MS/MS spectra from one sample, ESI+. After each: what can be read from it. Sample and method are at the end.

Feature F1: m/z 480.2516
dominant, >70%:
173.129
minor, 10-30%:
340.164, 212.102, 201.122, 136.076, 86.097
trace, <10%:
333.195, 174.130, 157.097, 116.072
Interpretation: Fragments with one fitting formula: 173.129 C8H17N2O2+, 157.097 C7H13N2O2+, 136.076 C8H10NO+. It comes off at 179 s.

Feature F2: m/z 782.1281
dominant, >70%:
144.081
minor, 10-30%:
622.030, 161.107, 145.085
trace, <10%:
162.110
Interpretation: Fragments with one fitting formula: 161.107 C10H13N2+, 144.081 C10H10N+. It comes off at 91 s.

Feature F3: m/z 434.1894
dominant, >70%:
434.190 [C17H32N5O4S2+ (precursor)]
major, 30-70%:
169.097 [C8H13N2O2+]
minor, 10-30%:
416.179 [C17H30N5O3S2+ loss of H2O], 392.180, 323.158, 272.144, 257.198, 201.071, 127.087 [C6H11N2O+]
trace, <10%:
159.058 [C6H11N2OS+]
Interpretation: C17H32N5O4S2+; most likely C17H31N5O4S2 as [M+H]+. No structure assigned. A better scan would help confirm this. Confidence 0.80. It comes off at 30 s.

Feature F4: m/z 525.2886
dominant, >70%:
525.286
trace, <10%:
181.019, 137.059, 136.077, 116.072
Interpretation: Best ion formula, uncertain: C22H46NaO12+. Another ion of the same compound would help confirm this. It comes off at 201 s.

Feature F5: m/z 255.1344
dominant, >70%:
148.112 [C10H14N+]
minor, 10-30%:
175.124, 120.082, 105.070 [C8H9+]
trace, <10%:
176.127, 176.102, 146.097 [C10H12N+], 132.081 [C9H10N+], 94.065 [C6H8N+], 82.065 [C5H8N+]
Interpretation: C12H19N2O4+; most likely C12H18N2O4 as [M+H]+. No structure assigned. Confidence 0.86. It comes off at 65 s.
Possible structures for C12H18N2O4 [M+H]+ (probability): pyrraline, NC(CCCCn1c(C=O)ccc1CO)C(=O)O, p=0.30; other, p=0.70

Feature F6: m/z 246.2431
dominant, >70%:
246.242 [C14H32NO2+ (precursor)]
minor, 10-30%:
228.231, 106.086, 88.075
trace, <10%:
244.202, 202.217 [C12H28NO+ loss of C2H4O], 184.206 [C12H26N+ loss of C2H6O2], 124.089, 86.059, 70.066
Interpretation: Composition C14H32NO2+; not identified further. Confidence 1.00. It comes off at 276 s.

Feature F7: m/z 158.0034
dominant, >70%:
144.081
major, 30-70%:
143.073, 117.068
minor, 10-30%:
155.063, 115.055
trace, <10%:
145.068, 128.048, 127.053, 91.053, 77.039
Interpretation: No confident match or formula. It comes off at 93 s.

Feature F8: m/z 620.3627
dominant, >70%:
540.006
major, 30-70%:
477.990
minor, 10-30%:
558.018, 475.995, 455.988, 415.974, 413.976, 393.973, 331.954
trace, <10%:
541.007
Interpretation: Best ion formula, uncertain: C31H50N5O8+. A better scan would help confirm this. Some main peaks are unassigned, so the spectrum may be mixed. It comes off at 259 s.

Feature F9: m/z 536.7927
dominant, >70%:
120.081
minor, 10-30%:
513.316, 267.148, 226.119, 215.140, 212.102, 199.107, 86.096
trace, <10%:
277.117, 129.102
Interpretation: Fragments with one fitting formula: 129.102 C6H13N2O+, 120.081 C8H10N+, 86.096 C5H12N+. Possible markers: 120.081 (phenylalanine immonium), 86.096 (leucine or isoleucine immonium). It comes off at 206 s.

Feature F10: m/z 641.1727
dominant, >70%:
181.049 [C9H9O4+]
minor, 10-30%:
209.080 [C11H13O4+], 182.052, 167.070 [C9H11O3+]
trace, <10%:
602.024, 183.053, 173.092, 136.074, 120.079, 101.071
Interpretation: Best ion formula, uncertain: C28H33O17+. Confidence 0.67. It comes off at 225 s.

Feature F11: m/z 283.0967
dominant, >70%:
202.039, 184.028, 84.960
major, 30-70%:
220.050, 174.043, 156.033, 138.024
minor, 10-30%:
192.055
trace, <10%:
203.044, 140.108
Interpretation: Likely calcium adduct ion: CaC11H19N2O4+. Confidence 0.78. It comes off at 38 s.

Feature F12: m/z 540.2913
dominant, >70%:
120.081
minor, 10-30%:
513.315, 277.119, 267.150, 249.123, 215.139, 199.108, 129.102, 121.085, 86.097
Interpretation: Fragments with one fitting formula: 129.102 C6H13N2O+, 120.081 C8H10N+. Possible markers: 120.081 (phenylalanine immonium). Formula candidates: C26H42N3O9+ (score 0.14, explains 77%). It comes off at 205 s.

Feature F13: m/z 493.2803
dominant, >70%:
493.281 [C28H37N4O4+ (precursor)], 265.087 [C17H13O3+]
minor, 10-30%:
464.256 [C27H34N3O4+ loss of CH3N], 419.194, 266.090, 251.071 [C16H11O3+], 229.202 [C11H25N4O+], 214.190, 155.118 [C8H15N2O+]
trace, <10%:
252.077
Interpretation: [M+H]+ of C28H36N4O4; a weak lead is O=C1C2c3cc(ccc3OC2c2ccc(O)cc2)C2CC(O)=NCCCN1CCCCNCCCN2 or something close to it. Confidence 0.51. It comes off at 188 s.
Possible structures for C28H36N4O4 [M+H]+ (probability): O=C1C2c3cc(ccc3OC2c2ccc(O)cc2)C2CC(O)=NCCCN1CCCCNCCCN2, p=0.35; O=C1CC2NCCCNCCCCN(CCCN1)C(=O)C=Cc1ccc(O)c(c1)Oc1ccc2cc1, p=0.12; O=C1CC2NCCCNCCCCN(CCCN1)C(=O)C1c3c(cccc32)OC1c1ccc(O)cc1, p=0.11; O=C1CC2NCCCCNCCCN(CCCN1)C(=O)C1c3cc2ccc3OC1c1ccc(O)cc1, p=0.06; other, p=0.36

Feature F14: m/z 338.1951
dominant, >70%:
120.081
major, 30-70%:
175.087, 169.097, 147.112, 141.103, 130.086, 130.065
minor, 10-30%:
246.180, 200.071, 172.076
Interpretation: Fragments with one fitting formula: 147.112 C6H15N2O2+, 141.103 C7H13N2O+, 130.065 C9H8N+, 120.081 C8H10N+. Possible markers: 130.065 (indole methylene), 120.081 (phenylalanine immonium). It comes off at 171 s.

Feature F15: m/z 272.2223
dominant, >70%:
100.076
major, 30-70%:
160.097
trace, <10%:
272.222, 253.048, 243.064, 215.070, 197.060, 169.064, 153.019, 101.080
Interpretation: Formula candidates: C15H30NO3+ (score 0.64, explains 36%). If right, neutral C15H29NO3, [M+H]+. Under C15H30NO3+: peaks explained: 160.097 C7H14NO3+, 100.076 C5H10NO+. It comes off at 273 s.

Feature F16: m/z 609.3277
dominant, >70%:
180.102 [C10H14NO2+]
major, 30-70%:
303.169 [C17H23N2O3+]
minor, 10-30%:
484.245 [C26H34N3O6+], 181.106
trace, <10%:
485.251, 317.149 [C17H21N2O4+], 304.171, 287.138 [C16H19N2O3+], 182.081 [C9H12NO3+], 124.076 [C7H10NO+]
Interpretation: C33H45N4O7+; most likely C33H44N4O7 as [M+H]+. No structure assigned. Class: Tetrapyrroles and derivatives. Confidence 0.86. It comes off at 277 s.
Possible structures for C33H44N4O7 [M+H]+ (probability): CCC1=C(C)C(Cc2[nH]c(Cc3[nH]c(CC4NC(=O)C(C)=C4CCO)c(C)c3CCC(=O)O)c(CCC(=O)O)c2C)NC1=O, p=0.30; CC=C1C(=O)NC(Cc2[nH]c(Cc3[nH]c(=CC4NC(=O)C(C)C4CC)c(=CO)c3CCC(=O)O)c(CCC(=O)O)c2C)C1C, p=0.04; CCC1C(=O)NC(Cc2[nH]c(Cc3[nH]c(C=C4NC(=O)C(C)C4CC)c(C)c3CCC(=O)O)c(CCC(=O)O)c2C)C1=CO, p=0.04; other, p=0.62

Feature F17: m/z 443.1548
dominant, >70%:
179.070 [C10H11O3+], 137.060 [C8H9O2+]
minor, 10-30%:
180.073, 177.052, 138.063
trace, <10%:
136.075, 129.104, 122.035, 97.030, 86.097
Interpretation: Best ion formula, uncertain: C20H27O11+. Confidence 0.52. It comes off at 181 s.

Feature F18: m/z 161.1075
dominant, >70%:
144.080 [C10H10N+ loss of NH3]
major, 30-70%:
143.074 [C10H9N+•]
minor, 10-30%:
155.061, 145.084, 117.069 [C9H9+ loss of CH4N2], 115.055 [C9H7+ loss of CH6N2]
trace, <10%:
145.065, 127.056, 116.060, 91.054
Interpretation: Likely Tryptamine, NCCc1c[nH]c2ccccc12 (C10H12N2, [M+H]+). Class: Indoles and derivatives. Confidence 0.83. It comes off at 93 s.
Possible structures for C10H12N2 [M+H]+ (probability): Tryptamine, NCCc1c[nH]c2ccccc12, p=0.83; other, p=0.17

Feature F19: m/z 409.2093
dominant, >70%:
200.140 [C9H18N3O2+]
major, 30-70%:
183.114, 155.117 [C8H15N2O+], 86.097 [C5H12N+]
minor, 10-30%:
182.079, 165.054 [C9H9O3+], 141.103 [C7H13N2O+], 138.092 [C8H12NO+], 136.074 [C6H8N4+•]
trace, <10%:
87.054
Interpretation: [M+H]+ of C19H28N4O6; a weak lead is Asn-Leu-Tyr, CC(C)CC(NC(=O)C(N)CC(N)=O)C(=O)NC(Cc1ccc(O)cc1)C(=O)O or something close to it. Class: Polypeptides. Confidence 0.52. It comes off at 165 s.
Possible structures for C19H28N4O6 [M+H]+ (probability): Asn-Leu-Tyr, CC(C)CC(NC(=O)C(N)CC(N)=O)C(=O)NC(Cc1ccc(O)cc1)C(=O)O, p=0.42; Asn-Ile-Tyr, CCC(C)C(NC(=O)C(N)CC(N)=O)C(=O)NC(Cc1ccc(O)cc1)C(=O)O, p=0.10; other, p=0.48

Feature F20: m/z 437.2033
dominant, >70%:
223.071 [C10H11N2O4+], 195.077 [C9H11N2O3+]
minor, 10-30%:
196.080, 116.071 [C5H10NO2+]
trace, <10%:
294.146 [C14H20N3O4+], 232.145, 224.075, 167.083, 166.047, 70.065
Interpretation: Best ion formula, uncertain: C20H29N4O7+. Confidence 0.58. It comes off at 163 s.

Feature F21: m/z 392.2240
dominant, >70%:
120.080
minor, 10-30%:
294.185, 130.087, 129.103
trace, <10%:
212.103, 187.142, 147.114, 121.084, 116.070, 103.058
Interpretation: Fragments with one fitting formula: 130.087 C6H12NO2+, 116.070 C5H10NO2+. It comes off at 204 s.

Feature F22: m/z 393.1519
dominant, >70%:
216.089 [C10H10N5O+]
major, 30-70%:
300.110 [C14H14N5O3+ loss of C2H7NO3], 240.089 [C14H12N2O2+•]
minor, 10-30%:
301.113, 268.085, 246.101, 86.097 [C5H12N+]
trace, <10%:
258.099 [C12H12N5O2+], 204.086 [C8H14NO5+], 129.101
Interpretation: [M+H]+ of C16H20N6O6; best candidate, uncertain: COC(=O)NC(C(=O)OC)C(O)Cc1c(C)nc2n(C)c3nc[nH]c3c(=O)n12. Class: Carboxylic acids and derivatives. Confidence 0.64. It comes off at 176 s.
Possible structures for C16H20N6O6 [M+H]+ (probability): COC(=O)NC(C(=O)OC)C(O)Cc1c(C)nc2n(C)c3nc[nH]c3c(=O)n12, p=0.64; COC(=O)NC(CC(O)c1c(C)nc2n(C)c3nc[nH]c3c(=O)n12)C(=O)OC (in silico), p=0.03; other, p=0.33

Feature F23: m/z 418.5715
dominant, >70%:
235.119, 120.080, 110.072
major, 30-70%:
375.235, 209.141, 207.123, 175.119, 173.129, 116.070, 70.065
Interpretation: Fragments with one fitting formula: 173.129 C8H17N2O2+, 120.080 C8H10N+, 110.072 C5H8N3+, 70.065 C4H8N+. Possible markers: 120.080 (phenylalanine immonium), 110.072 (histidine immonium), 70.065 (proline immonium). It comes off at 215 s.

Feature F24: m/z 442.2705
dominant, >70%:
206.118 [C12H16NO2+]
minor, 10-30%:
442.270 [C25H36N3O4+ (precursor)], 207.121, 205.133 [C12H17N2O+], 107.050 [C7H7O+]
trace, <10%:
425.243 [C25H33N2O4+ loss of NH3], 294.217 [C16H28N3O2+], 277.193, 276.207 [C16H26N3O+], 220.134 [C13H18NO2+]
Interpretation: C25H36N3O4+; most likely C25H35N3O4 as [M+H]+. No structure assigned. Class: Phenols. Confidence 0.87. It comes off at 192 s.
Possible structures for C25H35N3O4 [M+H]+ (probability): NCCCCN(CCCNC(=O)CCc1ccc(O)cc1)C(=O)CCc1ccc(O)cc1 (in silico), p=0.11; O=C(CCc1ccc(O)cc1)NCCCCNCCCNC(=O)CCc1ccc(O)cc1 (in silico), p=0.05; other, p=0.84

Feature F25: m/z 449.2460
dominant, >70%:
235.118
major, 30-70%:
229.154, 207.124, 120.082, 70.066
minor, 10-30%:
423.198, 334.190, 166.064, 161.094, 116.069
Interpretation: Likely magnesium adduct ion: MgC17H37N4O8+. Confidence 0.81. It comes off at 218 s.

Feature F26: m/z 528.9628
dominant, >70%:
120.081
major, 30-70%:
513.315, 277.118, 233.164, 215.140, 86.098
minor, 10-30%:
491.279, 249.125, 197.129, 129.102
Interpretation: Fragments with one fitting formula: 129.102 C6H13N2O+, 120.081 C8H10N+. Possible markers: 120.081 (phenylalanine immonium). It comes off at 204 s.

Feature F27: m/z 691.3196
dominant, >70%:
309.124 [C18H17N2O3+]
major, 30-70%:
283.143, 175.088 [C10H11N2O+], 120.082 [C8H10N+]
minor, 10-30%:
527.246 [C24H37N3O10+•], 310.124, 292.097 [C18H14NO3+], 242.153 [C16H20NO+], 219.136, 136.076 [C8H10NO+]
Interpretation: Best ion formula, uncertain: C33H47N4O12+. A better scan would help confirm this. Confidence 0.69. It comes off at 195 s.

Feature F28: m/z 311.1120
dominant, >70%:
137.060 [C8H9O2+]
minor, 10-30%:
179.071 [C10H11O3+], 138.063
trace, <10%:
205.051, 180.077, 177.057, 164.048, 139.061, 130.083, 122.033
Interpretation: Best ion formula, uncertain: C15H19O7+. Possibly formed in the source. Confidence 0.83. It comes off at 182 s.

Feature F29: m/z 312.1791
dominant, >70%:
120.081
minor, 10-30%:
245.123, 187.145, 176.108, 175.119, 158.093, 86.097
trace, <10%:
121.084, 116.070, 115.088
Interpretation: Fragments with one fitting formula: 120.081 C8H10N+. Possible markers: 120.081 (phenylalanine immonium). It comes off at 168 s.

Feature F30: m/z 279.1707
dominant, >70%:
120.081 [C8H10N+]
minor, 10-30%:
166.085 [C9H12NO2+], 103.054 [C8H7+], 86.097 [C5H12N+]
trace, <10%:
183.097, 149.026, 121.082
Interpretation: [M+H]+ of C15H22N2O3; a weak lead is 2-[[(2S)-2-amino-3-phenylpropanoyl]amino]hexanoic acid, CCCCC(NC(=O)C(N)Cc1ccccc1)C(=O)O or something close to it. Class: Carboxylic acids and derivatives. Confidence 0.52. It comes off at 189 s.

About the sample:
Species: Acinonyx jubatus
MS platform: maXis
Preparation in this study: Fecal samples dried, extracted with cold 50% methanol, homogenized and centrifuged. UHPLC with a Kinetex C18 column, water/acetonitrile with 0.1% formic acid gradient, Bruker maXis Q-TOF, positive mode data-dependent MS/MS.
Treatment: diet transition phase 2
Extract: 50% methanol
Material: feces
Method: C18 UHPLC, maXis Q-TOF, positive mode
Project: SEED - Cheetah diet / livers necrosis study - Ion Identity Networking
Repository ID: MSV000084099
